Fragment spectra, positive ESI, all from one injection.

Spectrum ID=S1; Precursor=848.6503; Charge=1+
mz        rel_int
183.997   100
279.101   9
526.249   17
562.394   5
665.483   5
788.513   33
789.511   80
Ion formula probably C50H91NO7P+. This scan alone may not settle the call. Much of the strong signal is not assigned to this ion. RT = 22.7 min

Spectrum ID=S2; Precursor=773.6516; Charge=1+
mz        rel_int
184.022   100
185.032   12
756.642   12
Composition C44H90N2O6P+; not identified further. This scan alone may not settle the call. Much of the strong signal is not assigned to this ion. RT = 22.8 min

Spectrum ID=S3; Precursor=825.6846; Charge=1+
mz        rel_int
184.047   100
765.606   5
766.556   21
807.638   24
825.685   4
Ion formula probably C48H94N2O6P+. RT = 22.8 min

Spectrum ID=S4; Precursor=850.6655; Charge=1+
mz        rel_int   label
183.991   100       C7H5O4P+•
Tentatively the lipid PC 42:3 (C50H94NO8P, [M+H-H2O]+). This scan alone may not settle the call. RT = 22.8 min

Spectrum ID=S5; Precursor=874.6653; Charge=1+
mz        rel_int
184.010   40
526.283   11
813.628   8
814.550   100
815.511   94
Ion formula probably C52H93NO7P+. This scan alone may not settle the call. Much of the strong signal is not assigned to this ion. RT = 22.9 min

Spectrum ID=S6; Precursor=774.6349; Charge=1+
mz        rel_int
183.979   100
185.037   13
Ion formula probably C44H89NO7P+. RT = 22.9 min

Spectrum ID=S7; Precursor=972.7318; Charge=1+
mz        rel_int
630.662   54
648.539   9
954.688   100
Ion formula probably C54H102NO13+. This scan alone may not settle the call. Much of the strong signal is not assigned to this ion. RT = 23.0 min

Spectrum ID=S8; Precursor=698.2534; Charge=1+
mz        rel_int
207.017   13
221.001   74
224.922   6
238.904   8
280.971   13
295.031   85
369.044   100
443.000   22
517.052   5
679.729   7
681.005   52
Reads as siloxane background ion. This scan alone may not settle the call. RT = 23.0 min

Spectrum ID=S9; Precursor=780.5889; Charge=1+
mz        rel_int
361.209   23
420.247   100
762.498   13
Ion formula probably C45H83NO7P+. RT = 23.0 min

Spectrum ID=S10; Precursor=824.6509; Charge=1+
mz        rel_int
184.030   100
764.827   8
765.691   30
C48H91NO7P+; most likely C48H92NO8P as [M+H-H2O]+. No structure assigned. RT = 23.0 min

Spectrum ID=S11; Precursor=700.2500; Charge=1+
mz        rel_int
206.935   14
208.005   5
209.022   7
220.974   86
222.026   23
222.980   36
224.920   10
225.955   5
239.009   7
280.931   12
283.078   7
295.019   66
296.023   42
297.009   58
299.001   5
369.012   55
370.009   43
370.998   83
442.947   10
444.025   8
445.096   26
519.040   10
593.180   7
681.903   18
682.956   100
Reads as siloxane background ion. This scan alone may not settle the call. RT = 23.1 min

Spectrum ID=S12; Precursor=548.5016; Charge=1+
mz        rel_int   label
94.065    4
107.049   100       C7H7O+
149.059   65        C9H9O2+
163.112   16        C11H15O+
167.070   7         C9H11O3+
302.160   4
442.007   4
488.834   4
Likely Irganox 1076, CCCCCCCCCCCCCCCCCCOC(=O)CCc1cc(C(C)(C)C)c(O)c(C(C)(C)C)c1 or a close isomer (C35H62O3, [M+NH4]+). Class: Fatty Acyls. RT = 23.3 min.
Chance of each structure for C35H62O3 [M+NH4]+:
- Irganox 1076, CCCCCCCCCCCCCCCCCCOC(=O)CCc1cc(C(C)(C)C)c(O)c(C(C)(C)C)c1 (0.80)
- not listed (0.20)

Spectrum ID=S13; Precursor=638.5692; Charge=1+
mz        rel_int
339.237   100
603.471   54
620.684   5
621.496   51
Ion formula probably C39H76NO5+. This scan alone may not settle the call. Much of the strong signal is not assigned to this ion. RT = 23.3 min

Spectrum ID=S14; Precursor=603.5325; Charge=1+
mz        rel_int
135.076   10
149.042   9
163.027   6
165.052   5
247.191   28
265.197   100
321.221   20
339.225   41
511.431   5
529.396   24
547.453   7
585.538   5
Composition C39H71O4+; not identified further. This scan alone may not settle the call. RT = 23.3 min

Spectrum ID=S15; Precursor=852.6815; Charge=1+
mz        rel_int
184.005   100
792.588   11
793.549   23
Ion formula probably C50H95NO7P+. This scan alone may not settle the call. RT = 23.3 min

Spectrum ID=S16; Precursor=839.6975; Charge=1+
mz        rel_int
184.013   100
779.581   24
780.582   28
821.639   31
Likely the lipid SM 44:3;O2 (C49H95N2O6P, [M+H]+). This scan alone may not settle the call. RT = 23.3 min

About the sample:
Sample origin: Homo sapiens
Instrument: LTQ Velos ETD
Material: blood plasma
Method: LC-MS/MS lipidomics, positive mode
Clinical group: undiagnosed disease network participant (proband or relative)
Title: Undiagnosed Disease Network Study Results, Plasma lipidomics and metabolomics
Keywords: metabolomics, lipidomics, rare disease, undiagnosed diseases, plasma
